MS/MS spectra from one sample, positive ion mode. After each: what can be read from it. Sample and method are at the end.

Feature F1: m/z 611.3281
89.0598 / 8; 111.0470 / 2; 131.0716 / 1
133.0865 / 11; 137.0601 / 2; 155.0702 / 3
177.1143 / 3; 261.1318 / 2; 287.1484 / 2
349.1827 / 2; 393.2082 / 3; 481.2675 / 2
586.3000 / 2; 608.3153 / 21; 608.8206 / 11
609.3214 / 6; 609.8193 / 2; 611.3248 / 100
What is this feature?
Low-mass fragments fit 131.0716 C6H11O3+, 89.0598 C4H9O2+. Commonly read as 89.0598 (polyethylene glycol unit), though other structures fit. Retention time: 233 s.

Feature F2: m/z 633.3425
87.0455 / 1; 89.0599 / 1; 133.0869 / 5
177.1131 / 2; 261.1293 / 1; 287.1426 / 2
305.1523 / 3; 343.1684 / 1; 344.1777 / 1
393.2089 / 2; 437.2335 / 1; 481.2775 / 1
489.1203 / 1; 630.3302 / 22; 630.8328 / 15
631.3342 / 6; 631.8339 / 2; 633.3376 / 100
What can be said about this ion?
Low-mass fragments fit 133.0869 C6H13O3+, 89.0599 C4H9O2+. Commonly read as 133.0869 (polyethylene glycol unit), though other structures fit. Retention time: 234 s.

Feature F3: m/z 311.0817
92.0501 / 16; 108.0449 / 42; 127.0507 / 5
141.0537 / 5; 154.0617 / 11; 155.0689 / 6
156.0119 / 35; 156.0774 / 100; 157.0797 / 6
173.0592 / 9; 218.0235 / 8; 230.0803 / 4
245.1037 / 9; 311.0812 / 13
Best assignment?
Likely Sulfadimethoxine, COc1cc(NS(=O)(=O)c2ccc(N)cc2)nc(OC)n1 (C12H14N4O4S, [M+H]+). Class: Benzene and substituted derivatives. Retention time: 237 s.
Peaks:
m/z 311.0812 C12H15N4O4S+ precursor
m/z 245.1037 C12H13N4O2+ (loss of H2O2S)
m/z 218.0235 C6H8N3O4S+ (*S(=O)(=O)Nc1cc(OC)nc(OC)n1)
m/z 156.0774 C6H10N3O2+ (*Nc1cc(OC)nc(OC)n1)
m/z 156.0119 C6H6NO2S+ (*S(=O)(=O)c1ccc(N)cc1)
m/z 154.0617 C6H8N3O2+ (*Nc1cc(OC)nc(OC)n1)
m/z 127.0507 C5H7N2O2+ (loss of C7H8N2O2S)
m/z 108.0449 C6H6NO+
m/z 92.0501 C6H6N+ (*c1ccc(N)cc1)
Possible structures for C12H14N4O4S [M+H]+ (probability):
Sulfadimethoxine, COc1cc(NS(=O)(=O)c2ccc(N)cc2)nc(OC)n1: 79%
sulphamoprine, COc1cc(OC)nc(NS(=O)(=O)c2ccc(N)cc2)n1: 9%
Sulfadoxine, COc1ncnc(NS(=O)(=O)c2ccc(N)cc2)c1OC: 5%
other: 7%

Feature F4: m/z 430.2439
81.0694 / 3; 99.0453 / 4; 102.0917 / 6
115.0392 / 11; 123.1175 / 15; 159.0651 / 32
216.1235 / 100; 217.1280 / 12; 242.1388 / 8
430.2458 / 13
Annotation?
Likely COC(=O)CCC(=O)OCCN1C(C)(C)CC(OC(=O)CCC(=O)OC)CC1(C)C (C21H35NO8, [M+H]+). Class: Carboxylic acids and derivatives. Retention time: 210 s.
Peaks:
m/z 430.2458 C21H36NO8+ precursor
m/z 242.1388 C12H20NO4+ (loss of C9H16O4)
m/z 216.1235 C10H18NO4+
m/z 159.0651 C7H11O4+ (*CCOC(=O)CCC(=O)OC)
m/z 123.1175 C9H15+
m/z 115.0392 C5H7O3+ (*C(=O)CCC(=O)OC)
m/z 102.0917 C5H12NO+
Possible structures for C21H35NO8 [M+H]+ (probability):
COC(=O)CCC(=O)OCCN1C(C)(C)CC(OC(=O)CCC(=O)OC)CC1(C)C: 78%
other: 22%

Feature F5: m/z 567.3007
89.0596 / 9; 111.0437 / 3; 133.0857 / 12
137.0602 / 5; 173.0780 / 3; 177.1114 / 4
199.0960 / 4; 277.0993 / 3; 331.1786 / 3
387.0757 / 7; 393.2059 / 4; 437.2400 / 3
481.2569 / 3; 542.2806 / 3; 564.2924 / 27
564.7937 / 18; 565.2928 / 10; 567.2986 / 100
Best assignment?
Low-mass fragments fit 89.0596 C4H9O2+. Commonly read as 89.0596 (polyethylene glycol unit), though other structures fit. Retention time: 229 s.

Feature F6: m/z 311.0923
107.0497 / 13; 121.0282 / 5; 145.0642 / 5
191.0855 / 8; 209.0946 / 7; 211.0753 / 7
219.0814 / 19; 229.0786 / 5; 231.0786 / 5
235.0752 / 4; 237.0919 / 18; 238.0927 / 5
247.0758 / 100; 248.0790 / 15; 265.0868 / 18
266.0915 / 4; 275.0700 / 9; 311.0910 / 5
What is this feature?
Ion C18H15O5+, likely [M+H]+ of C18H14O5; structure open. Retention time: 214 s.
Peaks:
m/z 311.0910 C18H15O5+ precursor
m/z 275.0700 C18H11O3+ (loss of 2 H2O)
m/z 265.0868 C17H13O3+ (loss of CH2O2)
m/z 247.0758 C17H11O2+ (loss of CH2O2 + H2O)
m/z 237.0919 C16H13O2+ (loss of C2H2O3)
m/z 235.0752 C16H11O2+ (loss of C2H4O3)
m/z 219.0814 C16H11O+ (loss of C2H4O4)
m/z 211.0753 C14H11O2+ (loss of C4H4O3)
m/z 191.0855 C15H11+ (loss of C3H4O5)
m/z 145.0642 C10H9O+ (loss of C8H6O4)
m/z 121.0282 C7H5O2+ (loss of C11H10O3)
m/z 107.0497 C7H7O+

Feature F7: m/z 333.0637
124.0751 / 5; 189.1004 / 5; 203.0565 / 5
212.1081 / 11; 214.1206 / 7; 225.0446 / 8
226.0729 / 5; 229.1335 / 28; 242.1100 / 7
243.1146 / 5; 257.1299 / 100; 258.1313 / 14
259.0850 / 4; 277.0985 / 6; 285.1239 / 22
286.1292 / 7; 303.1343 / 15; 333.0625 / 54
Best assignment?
The ion is C12H14N4NaO4S+. Another ion of the same compound would help confirm this. Some main peaks are unassigned, so the spectrum may be mixed. Retention time: 235 s.

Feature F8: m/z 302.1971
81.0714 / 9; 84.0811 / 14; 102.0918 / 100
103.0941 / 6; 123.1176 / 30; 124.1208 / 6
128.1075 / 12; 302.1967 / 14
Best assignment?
Tentatively CC1(C)CC(OC(=O)CCC(=O)O)CC(C)(C)N1CCO (C15H27NO5, [M+H]+). Retention time: 65 s.
Peaks:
m/z 302.1967 C15H28NO5+ precursor
m/z 128.1075 C7H14NO+ (loss of C8H14O4)
m/z 123.1176 C9H15+ (loss of C6H13NO5)
m/z 102.0918 C5H12NO+
m/z 84.0811 C5H10N+
Possible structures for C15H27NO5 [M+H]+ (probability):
CC1(C)CC(OC(=O)CCC(=O)O)CC(C)(C)N1CCO: 65%
CC1(C)CC(O)CC(C)(C)N1CCOC(=O)CCC(=O)O: 5%
CCON1C(C)(C)CC(OC(=O)CCC(=O)O)CC1(C)C: 4%
CC(O)N1C(C)(C)CC(OC(=O)CCC(=O)O)CC1(C)C: 3%
other: 23%

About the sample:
Organism: Rhinoceros unicornis
MS platform: maXis
Study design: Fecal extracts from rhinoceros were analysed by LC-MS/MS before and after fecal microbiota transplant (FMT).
This injection: method: maXis C18 UHPLC positive; material: feces; extract: methanol
Title: SD Zoo - Rhino FMT - Maxis
